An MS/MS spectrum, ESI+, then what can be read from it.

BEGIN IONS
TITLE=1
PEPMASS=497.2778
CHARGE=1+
497.2789 100 C28H33N8O+ (precursor)
441.2151 21 C24H25N8O+ (C4H8 lost)
89.0612 7
442.2231 4 C24H26N8O+•
133.0871 3
81.0709 3
95.0868 2
385.1587 2
85.0771 2
85.1021 2 C6H13+
END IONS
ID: Tentative composition C28H33N8O+. A better scan would help confirm this. RT = 6.5 min.
Possible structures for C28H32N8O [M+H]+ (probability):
17% CC(C)(C)N1CC2CC1CN2c1ccc(NC2=NC=C(c3ccc4c(c3)CNC4=O)N3NCN=C23)cc1
83% not listed

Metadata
Listed for the study as a whole: Homo sapiens, environmental samples
Acquired on: Orbitrap (Q-Exactive)
Study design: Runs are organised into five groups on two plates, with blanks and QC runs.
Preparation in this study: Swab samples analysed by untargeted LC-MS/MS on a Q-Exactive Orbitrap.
Material: swab
